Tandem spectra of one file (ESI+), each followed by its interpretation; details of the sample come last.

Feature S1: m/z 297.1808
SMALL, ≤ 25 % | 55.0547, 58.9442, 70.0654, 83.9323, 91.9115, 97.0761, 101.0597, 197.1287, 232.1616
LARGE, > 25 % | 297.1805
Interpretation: Ion formula probably C15H25N2O4+. RT 2.1 min.
Peaks:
55.0547 C4H7+
70.0654 C4H8N+
97.0761 C5H9N2+
101.0597 C5H9O2+ loss of C10H16N2O2
197.1287 C10H17N2O2+ loss of C5H8O2
297.1805 precursor

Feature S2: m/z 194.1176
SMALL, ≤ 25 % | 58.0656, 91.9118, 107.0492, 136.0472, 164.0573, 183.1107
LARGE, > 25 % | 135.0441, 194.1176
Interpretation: Tentatively (4-carboxyphenyl)methyl-trimethylazanium, C[N+](C)(C)Cc1ccc(C(=O)O)cc1 (C11H16NO2, [M]+). RT 2.1 min.
Candidates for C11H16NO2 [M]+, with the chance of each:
58% (4-carboxyphenyl)methyl-trimethylazanium, C[N+](C)(C)Cc1ccc(C(=O)O)cc1
6% (3-carboxyphenyl)methyl-trimethylazanium, C[N+](C)(C)Cc1cccc(C(=O)O)c1
36% something else
Peaks:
58.0656 C3H8N+ loss of C8H8O2
107.0492 C7H7O+ loss of C4H9NO
135.0441 C8H7O2+ loss of C3H9N
194.1176 precursor

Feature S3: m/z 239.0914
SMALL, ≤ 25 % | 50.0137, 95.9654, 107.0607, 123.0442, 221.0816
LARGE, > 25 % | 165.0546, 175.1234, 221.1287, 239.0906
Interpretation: Ion formula probably C12H15O5+. This spectrum alone may not be enough to confirm it. RT 2.2 min.

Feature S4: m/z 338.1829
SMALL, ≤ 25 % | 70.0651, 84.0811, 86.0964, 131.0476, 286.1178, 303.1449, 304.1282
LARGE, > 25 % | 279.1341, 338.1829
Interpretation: [M+H]+ of C15H23N5O4; probably Arginyltyrosine, N=C(N)NCCCC(N)C(=O)NC(Cc1ccc(O)cc1)C(=O)O or a near isomer. This scan alone may not settle the call. RT 2.2 min.
Candidates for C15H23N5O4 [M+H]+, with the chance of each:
71% Arginyltyrosine, N=C(N)NCCCC(N)C(=O)NC(Cc1ccc(O)cc1)C(=O)O
29% something else
Peaks:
70.0651 C4H8N+
84.0811 C5H10N+
86.0964 C5H12N+
131.0476 C7H5N3+•
279.1341 C14H19N2O4+ loss of CH5N3
303.1449 C15H19N4O3+ loss of H2O + NH3
338.1829 precursor

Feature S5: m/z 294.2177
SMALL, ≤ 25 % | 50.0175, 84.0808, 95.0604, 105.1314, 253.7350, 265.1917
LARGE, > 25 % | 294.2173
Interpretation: C16H28N3O2+; most likely C16H27N3O2 as [M+H]+. No structure assigned. This scan alone may not settle the call. RT 2.2 min.
Peaks:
84.0808 C5H10N+
95.0604 C5H7N2+ loss of C11H21NO2
265.1917 C15H25N2O2+ loss of CH3N
294.2173 precursor

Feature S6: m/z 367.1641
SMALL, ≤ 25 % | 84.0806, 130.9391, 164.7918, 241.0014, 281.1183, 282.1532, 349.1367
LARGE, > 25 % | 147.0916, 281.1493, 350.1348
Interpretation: Ranked ion formulas (unconfirmed): C21H23N2O4+ 0.57. Under C21H23N2O4+: assigned ions: 147.0916 C9H11N2+, 84.0806 C5H10N+. RT 2.2 min.

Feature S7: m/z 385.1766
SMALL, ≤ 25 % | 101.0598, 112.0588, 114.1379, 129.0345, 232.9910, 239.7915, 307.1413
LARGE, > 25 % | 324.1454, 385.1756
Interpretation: Ion formula probably C21H25N2O5+. This scan alone may not settle the call. RT 2.2 min.

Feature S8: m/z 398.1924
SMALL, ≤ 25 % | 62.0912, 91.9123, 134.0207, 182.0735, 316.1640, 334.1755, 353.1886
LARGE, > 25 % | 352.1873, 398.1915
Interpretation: Ranked ion formulas (unconfirmed): C18H28N3O7+ 0.69. The first would be C18H27N3O7 as [M+H]+. Under C18H28N3O7+: assigned ions: 352.1873 C17H26N3O5+, 334.1755 C17H24N3O4+. Neutral losses: CH2O2 to 352.1873. RT 2.3 min.

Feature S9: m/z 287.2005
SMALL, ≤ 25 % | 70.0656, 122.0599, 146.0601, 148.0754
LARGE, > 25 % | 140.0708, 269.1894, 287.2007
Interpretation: Neutral losses: H2O to 269.1894. Low-mass fragments fit 70.0656 C4H8N+. Often a marker: 70.0656 (proline immonium); isomers are possible. RT 2.3 min.

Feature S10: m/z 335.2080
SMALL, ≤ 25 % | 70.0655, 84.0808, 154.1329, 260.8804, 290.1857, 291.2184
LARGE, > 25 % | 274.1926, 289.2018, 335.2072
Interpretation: Ranked ion formulas (unconfirmed): C17H27N4O3+ 0.89. The first would be C17H26N4O3 as [M+H]+. Under C17H27N4O3+: assigned ions: 291.2184 C16H27N4O+, 289.2018 C16H25N4O+, 274.1926 C16H24N3O+, 84.0808 C5H10N+. Neutral losses: CH2O2 to 289.2018. RT 2.3 min.

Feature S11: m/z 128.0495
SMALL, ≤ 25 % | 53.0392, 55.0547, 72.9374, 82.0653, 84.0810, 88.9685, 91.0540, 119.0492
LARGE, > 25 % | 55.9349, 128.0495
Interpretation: Ion formula C9H6N+; adduct and structure open. This ion alone may not settle the call. RT 2.3 min.

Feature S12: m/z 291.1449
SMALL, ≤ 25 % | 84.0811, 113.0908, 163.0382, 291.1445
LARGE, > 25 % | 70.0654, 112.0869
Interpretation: Ion formula probably C14H19N4O3+. This scan alone may not settle the call. RT 2.4 min.
Peaks:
70.0654 C4H8N+
112.0869 C5H10N3+ loss of C9H9NO3
291.1445 precursor

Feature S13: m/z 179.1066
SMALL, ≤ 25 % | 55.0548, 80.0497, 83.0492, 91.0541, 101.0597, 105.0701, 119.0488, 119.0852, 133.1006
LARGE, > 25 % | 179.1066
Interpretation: Ion formula C11H15O2+; adduct and structure open. RT 2.4 min.
Peaks:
55.0548 C4H7+ loss of C7H8O2
83.0492 C5H7O+ loss of C6H8O
91.0541 C7H7+ loss of C4H8O2
101.0597 C5H9O2+ loss of C6H6
105.0701 C8H9+ loss of C3H6O2
119.0488 C8H7O+ loss of C3H8O
119.0852 C9H11+ loss of C2H4O2
133.1006 C10H13+ loss of CH2O2
179.1066 precursor

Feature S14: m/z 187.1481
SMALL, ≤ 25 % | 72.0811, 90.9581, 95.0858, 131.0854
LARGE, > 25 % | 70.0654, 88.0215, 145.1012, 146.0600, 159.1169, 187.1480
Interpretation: Neutral losses: C2H4 to 159.1169, C3H6 to 145.1012. Low-mass fragments fit 159.1169 C12H15+, 145.1012 C11H13+, 131.0854 C10H11+, 95.0858 C7H11+. RT 2.4 min.

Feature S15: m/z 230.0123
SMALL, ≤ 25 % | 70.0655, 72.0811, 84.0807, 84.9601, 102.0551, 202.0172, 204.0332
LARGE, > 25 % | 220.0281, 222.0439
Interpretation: Neutral losses: CO to 202.0172. RT 2.4 min.

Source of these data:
Organism or sample type: Mus musculus
MS platform: Q Exactive
Run details: method: C18 reverse phase, positive mode, Q Exactive; material: feces; treatment: vehicle (borate-buffered saline); setting: chronic disruption of rhythms; latitude and longitude as deposited: 40.10 N, 107.25 W; social defeat: SD; time: day -1; strain: C57BL/6N
Study: ONR Primary - Stool
Tags: GNPS, stool, sleep, metabolomics
